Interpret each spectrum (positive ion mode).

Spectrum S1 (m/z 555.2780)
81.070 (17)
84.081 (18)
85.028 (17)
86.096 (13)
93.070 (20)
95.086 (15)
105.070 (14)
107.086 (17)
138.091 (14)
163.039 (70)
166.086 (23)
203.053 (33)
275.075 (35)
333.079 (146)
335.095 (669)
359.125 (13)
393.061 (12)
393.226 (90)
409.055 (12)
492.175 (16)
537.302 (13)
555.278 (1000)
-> C26H44NaO11+; most likely C26H44O11 as [M+Na]+. No structure assigned. Confidence 0.83. RT = 9.1 min.
Peaks: 163.039 C9H7O3+; 203.053 C6H12NaO6+; 275.075 C9H16NaO8+; 333.079 C11H18NaO10+; 335.095 C11H20NaO10+; 393.226 C20H34NaO6+; 555.278 precursor

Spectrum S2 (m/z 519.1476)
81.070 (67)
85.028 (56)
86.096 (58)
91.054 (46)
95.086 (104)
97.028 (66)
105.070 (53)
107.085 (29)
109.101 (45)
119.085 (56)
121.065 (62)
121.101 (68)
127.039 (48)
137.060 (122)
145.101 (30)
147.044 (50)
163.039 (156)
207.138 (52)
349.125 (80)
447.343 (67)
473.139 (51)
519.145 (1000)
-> Low-mass fragments fit 145.101 C11H13+, 127.039 C6H7O3+, 121.101 C9H13+, 121.065 C8H9O+, 119.085 C9H11+, 109.101 C8H13+, 107.085 C8H11+, 105.070 C8H9+, 97.028 C5H5O2+, 95.086 C7H11+, 91.054 C7H7+, 86.096 C5H12N+, 85.028 C4H5O2+, 81.070 C6H9+. Candidate ion formulas, none certain: C20H27N2O14+ (score 0.35, explains 95%). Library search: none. RT = 9.1 min

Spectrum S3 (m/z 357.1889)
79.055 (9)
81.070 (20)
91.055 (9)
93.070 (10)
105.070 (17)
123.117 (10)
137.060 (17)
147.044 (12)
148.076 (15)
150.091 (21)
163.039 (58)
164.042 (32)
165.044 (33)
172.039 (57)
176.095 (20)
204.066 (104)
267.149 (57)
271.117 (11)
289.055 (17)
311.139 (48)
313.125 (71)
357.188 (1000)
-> Low-mass fragments fit 150.091 C9H12NO+, 137.060 C8H9O2+, 123.117 C9H15+, 105.070 C8H9+, 93.070 C7H9+, 91.055 C7H7+, 81.070 C6H9+, 79.055 C6H7+. No formula scored well. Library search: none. RT = 9.2 min

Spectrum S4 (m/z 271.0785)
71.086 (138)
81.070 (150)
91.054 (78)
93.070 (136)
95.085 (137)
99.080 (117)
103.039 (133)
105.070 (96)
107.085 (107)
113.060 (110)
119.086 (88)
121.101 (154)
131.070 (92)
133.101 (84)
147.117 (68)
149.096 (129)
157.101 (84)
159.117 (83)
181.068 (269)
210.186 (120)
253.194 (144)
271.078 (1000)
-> Low-mass fragments fit 157.101 C12H13+, 133.101 C10H13+, 131.070 C6H11O3+, 119.086 C9H11+, 113.060 C6H9O2+, 107.085 C8H11+, 105.070 C8H9+, 103.039 C4H7O3+, 99.080 C6H11O+, 93.070 C7H9+, 91.054 C7H7+, 81.070 C6H9+, 71.086 C5H11+. No formula scored well. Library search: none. RT = 9.2 min

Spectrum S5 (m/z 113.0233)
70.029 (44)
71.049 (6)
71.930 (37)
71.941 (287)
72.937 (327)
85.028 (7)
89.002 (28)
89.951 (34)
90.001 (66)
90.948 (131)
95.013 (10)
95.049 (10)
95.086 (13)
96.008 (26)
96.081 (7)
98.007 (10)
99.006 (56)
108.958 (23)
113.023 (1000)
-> Ion formula probably C5H5O3+. Possibly formed in the source. RT = 9.3 min

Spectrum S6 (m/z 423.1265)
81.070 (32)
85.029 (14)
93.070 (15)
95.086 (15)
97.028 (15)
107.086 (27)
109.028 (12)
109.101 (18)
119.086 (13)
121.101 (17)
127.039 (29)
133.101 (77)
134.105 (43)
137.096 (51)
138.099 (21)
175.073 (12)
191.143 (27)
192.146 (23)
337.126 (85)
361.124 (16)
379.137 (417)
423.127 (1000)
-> C18H24NaO10+; most likely C18H24O10 as [M+Na]+. No structure assigned. Confidence 0.86. RT = 9.8 min.
Peaks: 81.070 C6H9+; 107.086 C8H11+; 109.101 C8H13+; 121.101 C9H13+; 127.039 C6H7O3+; 133.101 C10H13+; 137.096 C9H13O+; 191.143 C13H19O+; 337.126 C15H22NaO7+; 379.137 C17H24NaO8+; 423.127 precursor

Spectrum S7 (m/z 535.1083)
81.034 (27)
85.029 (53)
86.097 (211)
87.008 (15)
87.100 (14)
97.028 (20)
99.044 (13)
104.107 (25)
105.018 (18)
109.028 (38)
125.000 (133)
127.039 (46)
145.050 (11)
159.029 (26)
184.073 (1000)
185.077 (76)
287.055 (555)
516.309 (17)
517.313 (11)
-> Low-mass fragments fit 86.097 C5H12N+, 85.029 C4H5O2+. No formula scored well. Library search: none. RT = 10.0 min

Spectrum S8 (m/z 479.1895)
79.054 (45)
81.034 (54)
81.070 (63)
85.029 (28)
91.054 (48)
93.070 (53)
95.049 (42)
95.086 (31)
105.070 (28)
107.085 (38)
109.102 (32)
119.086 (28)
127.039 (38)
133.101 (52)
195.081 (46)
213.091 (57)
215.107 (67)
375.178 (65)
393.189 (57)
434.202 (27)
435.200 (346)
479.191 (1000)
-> Ion formula probably C22H32NaO10+. Confidence 0.53. RT = 10.6 min.
Peaks: 79.054 C6H7+; 81.034 C5H5O+; 81.070 C6H9+; 85.029 C4H5O2+; 91.054 C7H7+; 93.070 C7H9+; 95.049 C6H7O+; 95.086 C7H11+; 105.070 C8H9+; 107.085 C8H11+; 109.102 C8H13+; 119.086 C9H11+; 127.039 C6H7O3+; 133.101 C10H13+; 195.081 C14H11O+; 213.091 C14H13O2+; 215.107 C14H15O2+; 375.178 C19H28NaO6+; 393.189 C19H30NaO7+; 435.200 C21H32NaO8+; 479.191 precursor

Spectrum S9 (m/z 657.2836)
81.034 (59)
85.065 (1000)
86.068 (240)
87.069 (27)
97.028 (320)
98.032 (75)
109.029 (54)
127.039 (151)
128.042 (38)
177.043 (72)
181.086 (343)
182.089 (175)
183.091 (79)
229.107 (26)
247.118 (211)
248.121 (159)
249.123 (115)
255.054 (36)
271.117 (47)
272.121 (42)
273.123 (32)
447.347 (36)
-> Low-mass fragments fit 127.039 C6H7O3+, 109.029 C6H5O2+, 97.028 C5H5O2+, 85.065 C5H9O+, 81.034 C5H5O+. No formula scored well. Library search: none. RT = 11.0 min

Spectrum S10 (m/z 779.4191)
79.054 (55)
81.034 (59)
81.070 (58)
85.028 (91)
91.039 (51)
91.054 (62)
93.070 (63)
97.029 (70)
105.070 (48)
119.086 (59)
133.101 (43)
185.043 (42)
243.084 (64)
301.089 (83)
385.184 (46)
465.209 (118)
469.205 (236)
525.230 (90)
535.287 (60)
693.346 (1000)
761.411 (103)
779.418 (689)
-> C39H64NaO14+; most likely C39H64O14 as [M+Na]+. No structure assigned. Confidence 0.77. RT = 11.4 min.
Peaks: 79.054 C6H7+; 81.034 C5H5O+; 81.070 C6H9+; 85.028 C4H5O2+; 91.039 C3H7O3+; 91.054 C7H7+; 93.070 C7H9+; 97.029 C5H5O2+; 105.070 C8H9+; 119.086 C9H11+; 133.101 C10H13+; 185.043 C6H10NaO5+; 243.084 C9H16NaO6+; 301.089 C11H18NaO8+; 385.184 C17H30NaO8+; 465.209 C22H34NaO9+; 469.205 C21H34NaO10+; 525.230 C24H38NaO11+; 535.287 C27H44NaO9+; 761.411 C39H62NaO13+; 779.418 precursor

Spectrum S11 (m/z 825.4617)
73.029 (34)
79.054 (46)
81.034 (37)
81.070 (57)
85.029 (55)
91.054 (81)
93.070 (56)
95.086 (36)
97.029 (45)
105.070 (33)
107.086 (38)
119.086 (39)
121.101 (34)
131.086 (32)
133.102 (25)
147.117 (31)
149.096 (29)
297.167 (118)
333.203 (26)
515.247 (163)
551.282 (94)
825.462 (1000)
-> Low-mass fragments fit 149.096 C10H13O+, 147.117 C11H15+, 133.102 C10H13+, 131.086 C10H11+, 121.101 C9H13+, 119.086 C9H11+, 107.086 C8H11+, 105.070 C8H9+, 97.029 C5H5O2+, 95.086 C7H11+, 93.070 C7H9+, 91.054 C7H7+, 85.029 C4H5O2+, 81.070 C6H9+, 81.034 C5H5O+, 79.054 C6H7+, 73.029 C3H5O2+. No formula scored well. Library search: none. RT = 11.5 min

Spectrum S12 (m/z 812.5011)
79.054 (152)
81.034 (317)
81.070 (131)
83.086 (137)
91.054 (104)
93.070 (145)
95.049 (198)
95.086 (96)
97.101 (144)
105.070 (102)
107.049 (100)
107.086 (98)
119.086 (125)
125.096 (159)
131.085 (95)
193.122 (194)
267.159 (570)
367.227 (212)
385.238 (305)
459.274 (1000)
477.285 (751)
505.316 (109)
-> Low-mass fragments fit 131.085 C10H11+, 125.096 C8H13O+, 119.086 C9H11+, 107.086 C8H11+, 107.049 C7H7O+, 105.070 C8H9+, 97.101 C7H13+, 95.086 C7H11+, 95.049 C6H7O+, 93.070 C7H9+, 91.054 C7H7+, 83.086 C6H11+, 81.070 C6H9+, 81.034 C5H5O+, 79.054 C6H7+. No formula scored well. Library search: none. RT = 11.5 min

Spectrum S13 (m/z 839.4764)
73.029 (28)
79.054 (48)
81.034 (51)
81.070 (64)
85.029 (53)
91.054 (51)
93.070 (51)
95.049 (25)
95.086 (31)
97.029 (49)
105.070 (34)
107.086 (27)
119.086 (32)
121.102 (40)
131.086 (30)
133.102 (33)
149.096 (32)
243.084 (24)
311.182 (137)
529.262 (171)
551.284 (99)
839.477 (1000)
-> Low-mass fragments fit 149.096 C10H13O+, 133.102 C10H13+, 131.086 C10H11+, 121.102 C9H13+, 119.086 C9H11+, 107.086 C8H11+, 105.070 C8H9+, 97.029 C5H5O2+, 95.086 C7H11+, 95.049 C6H7O+, 93.070 C7H9+, 91.054 C7H7+, 85.029 C4H5O2+, 81.070 C6H9+, 81.034 C5H5O+, 79.054 C6H7+, 73.029 C3H5O2+. No formula scored well. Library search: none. RT = 11.8 min

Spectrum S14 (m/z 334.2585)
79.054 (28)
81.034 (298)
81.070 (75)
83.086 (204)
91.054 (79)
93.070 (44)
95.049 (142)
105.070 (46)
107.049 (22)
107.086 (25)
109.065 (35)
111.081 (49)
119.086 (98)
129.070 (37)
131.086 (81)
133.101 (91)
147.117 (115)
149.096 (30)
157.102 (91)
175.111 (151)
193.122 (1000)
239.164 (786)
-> Candidate ion formulas, none certain: C17H36NO5+ (score 0.64, explains 86%). Top candidate: [M+NH4]+ of C17H32O5. Under C17H36NO5+: fragment formulas: 239.164 C14H23O3+, 175.111 C12H15O+, 157.102 C12H13+, 147.117 C11H15+, 133.101 C10H13+, 131.086 C10H11+, 119.086 C9H11+, 111.081 C7H11O+, 105.070 C8H9+, 95.049 C6H7O+, 93.070 C7H9+, 91.054 C7H7+, 83.086 C6H11+, 81.070 C6H9+, 81.034 C5H5O+. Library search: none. RT = 12.2 min

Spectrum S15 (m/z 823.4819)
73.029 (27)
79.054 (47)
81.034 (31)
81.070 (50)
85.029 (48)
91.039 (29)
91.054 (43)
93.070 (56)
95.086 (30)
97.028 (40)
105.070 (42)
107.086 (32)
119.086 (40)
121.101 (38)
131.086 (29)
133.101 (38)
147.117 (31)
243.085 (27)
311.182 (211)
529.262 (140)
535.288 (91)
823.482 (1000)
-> Ion formula probably C42H72NaO14+. Confidence 0.55. RT = 12.4 min.
Peaks: 73.029 C3H5O2+; 79.054 C6H7+; 81.034 C5H5O+; 81.070 C6H9+; 85.029 C4H5O2+; 91.039 C3H7O3+; 91.054 C7H7+; 93.070 C7H9+; 95.086 C7H11+; 97.028 C5H5O2+; 105.070 C8H9+; 107.086 C8H11+; 119.086 C9H11+; 121.101 C9H13+; 131.086 C10H11+; 133.101 C10H13+; 147.117 C11H15+; 311.182 C15H28NaO5+; 529.262 C24H42NaO11+; 535.288 C27H44NaO9+; 823.482 precursor

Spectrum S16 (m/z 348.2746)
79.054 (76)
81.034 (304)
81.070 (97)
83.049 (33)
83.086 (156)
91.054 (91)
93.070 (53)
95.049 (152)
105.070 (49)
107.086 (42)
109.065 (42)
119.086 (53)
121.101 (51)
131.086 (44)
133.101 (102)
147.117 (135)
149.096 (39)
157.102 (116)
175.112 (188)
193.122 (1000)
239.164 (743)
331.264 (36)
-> Low-mass fragments fit 147.117 C11H15+, 133.101 C10H13+, 121.101 C9H13+, 119.086 C9H11+, 95.049 C6H7O+, 93.070 C7H9+, 91.054 C7H7+, 83.086 C6H11+, 81.070 C6H9+, 81.034 C5H5O+, 79.054 C6H7+. Candidate ion formulas, none certain: C18H38NO5+ (score 0.21, explains 74%). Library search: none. RT = 12.7 min

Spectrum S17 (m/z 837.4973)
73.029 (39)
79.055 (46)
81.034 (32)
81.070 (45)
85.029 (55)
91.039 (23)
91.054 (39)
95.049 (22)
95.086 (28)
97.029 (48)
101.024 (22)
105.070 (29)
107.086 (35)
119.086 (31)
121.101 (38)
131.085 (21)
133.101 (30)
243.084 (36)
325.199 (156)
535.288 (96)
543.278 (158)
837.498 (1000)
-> Low-mass fragments fit 133.101 C10H13+, 131.085 C10H11+, 121.101 C9H13+, 119.086 C9H11+, 107.086 C8H11+, 105.070 C8H9+, 101.024 C4H5O3+, 97.029 C5H5O2+, 95.086 C7H11+, 95.049 C6H7O+, 91.054 C7H7+, 91.039 C3H7O3+, 85.029 C4H5O2+, 81.070 C6H9+, 81.034 C5H5O+, 79.055 C6H7+, 73.029 C3H5O2+. No formula scored well. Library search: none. RT = 12.7 min

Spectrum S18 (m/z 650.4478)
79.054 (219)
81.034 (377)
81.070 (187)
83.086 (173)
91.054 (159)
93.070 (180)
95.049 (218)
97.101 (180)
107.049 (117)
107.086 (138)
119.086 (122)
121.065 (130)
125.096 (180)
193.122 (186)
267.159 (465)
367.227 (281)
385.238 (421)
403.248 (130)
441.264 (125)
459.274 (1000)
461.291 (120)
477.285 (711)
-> Low-mass fragments fit 125.096 C8H13O+, 121.065 C8H9O+, 119.086 C9H11+, 107.086 C8H11+, 107.049 C7H7O+, 97.101 C7H13+, 95.049 C6H7O+, 93.070 C7H9+, 91.054 C7H7+, 83.086 C6H11+, 81.070 C6H9+, 81.034 C5H5O+, 79.054 C6H7+. No formula scored well. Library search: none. RT = 12.8 min

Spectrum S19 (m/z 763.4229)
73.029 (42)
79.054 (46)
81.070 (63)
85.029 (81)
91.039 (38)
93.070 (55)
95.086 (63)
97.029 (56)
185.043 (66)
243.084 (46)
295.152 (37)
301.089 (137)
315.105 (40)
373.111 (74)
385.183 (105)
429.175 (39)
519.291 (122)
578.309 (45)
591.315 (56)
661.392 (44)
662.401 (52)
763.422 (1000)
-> C39H64NaO13+; most likely C39H64O13 as [M+Na]+. No structure assigned. Confidence 0.73. RT = 12.8 min.
Peaks: 73.029 C3H5O2+; 79.054 C6H7+; 81.070 C6H9+; 85.029 C4H5O2+; 91.039 C3H7O3+; 93.070 C7H9+; 95.086 C7H11+; 97.029 C5H5O2+; 185.043 C6H10NaO5+; 243.084 C9H16NaO6+; 295.152 C14H24NaO5+; 301.089 C11H18NaO8+; 315.105 C12H20NaO8+; 373.111 C14H22NaO10+; 385.183 C17H30NaO8+; 519.291 C27H44NaO8+; 661.392 C35H58NaO10+; 763.422 precursor

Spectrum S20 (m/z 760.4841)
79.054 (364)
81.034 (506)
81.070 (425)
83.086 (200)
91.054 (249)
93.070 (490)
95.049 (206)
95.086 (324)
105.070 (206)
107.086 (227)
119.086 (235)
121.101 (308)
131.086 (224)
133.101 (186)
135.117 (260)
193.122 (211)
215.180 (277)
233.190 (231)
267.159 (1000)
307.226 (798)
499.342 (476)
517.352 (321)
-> Ion formula probably C39H70NO13+. Confidence 0.62. RT = 13.0 min.
Peaks: 79.054 C6H7+; 81.034 C5H5O+; 81.070 C6H9+; 83.086 C6H11+; 91.054 C7H7+; 93.070 C7H9+; 95.049 C6H7O+; 95.086 C7H11+; 105.070 C8H9+; 107.086 C8H11+; 119.086 C9H11+; 121.101 C9H13+; 131.086 C10H11+; 133.101 C10H13+; 135.117 C10H15+; 193.122 C12H17O2+; 215.180 C16H23+; 233.190 C16H25O+; 267.159 C15H23O4+; 307.226 C19H31O3+

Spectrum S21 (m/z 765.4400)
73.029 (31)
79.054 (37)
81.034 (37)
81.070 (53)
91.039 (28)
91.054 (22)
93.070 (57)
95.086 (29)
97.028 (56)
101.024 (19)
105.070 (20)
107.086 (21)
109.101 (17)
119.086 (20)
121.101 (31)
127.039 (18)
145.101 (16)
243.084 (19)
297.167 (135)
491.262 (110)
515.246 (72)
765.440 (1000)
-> Low-mass fragments fit 145.101 C11H13+, 127.039 C6H7O3+, 121.101 C9H13+, 119.086 C9H11+, 109.101 C8H13+, 107.086 C8H11+, 105.070 C8H9+, 101.024 C4H5O3+, 97.028 C5H5O2+, 95.086 C7H11+, 93.070 C7H9+, 91.054 C7H7+, 91.039 C3H7O3+, 81.070 C6H9+, 81.034 C5H5O+, 79.054 C6H7+, 73.029 C3H5O2+. No formula scored well. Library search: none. RT = 13.0 min

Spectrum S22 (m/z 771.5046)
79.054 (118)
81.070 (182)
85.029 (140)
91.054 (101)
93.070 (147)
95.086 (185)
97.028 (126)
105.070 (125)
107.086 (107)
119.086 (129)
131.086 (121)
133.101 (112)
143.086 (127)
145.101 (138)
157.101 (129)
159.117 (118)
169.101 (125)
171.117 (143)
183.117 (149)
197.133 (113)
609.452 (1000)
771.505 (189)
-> Neutral losses: C6H10O5 to 609.452. Low-mass fragments fit 171.117 C13H15+, 169.101 C13H13+, 159.117 C12H15+, 157.101 C12H13+, 145.101 C11H13+, 143.086 C11H11+, 133.101 C10H13+, 131.086 C10H11+, 119.086 C9H11+, 107.086 C8H11+, 105.070 C8H9+, 97.028 C5H5O2+, 95.086 C7H11+, 93.070 C7H9+, 91.054 C7H7+, 85.029 C4H5O2+, 81.070 C6H9+, 79.054 C6H7+. No formula scored well. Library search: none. RT = 13.2 min

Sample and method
Source: Solanum lycopersicum
Mass spectrometer: Q Exactive
Sample: extract: methanol-water (1:1); method: Scherzo column, positive ESI, Q Exactive; material: Seedling; time: 2 days post planting
Title: Tomato Endophyte Positive Mode
Tags: Tomato, Endophyte
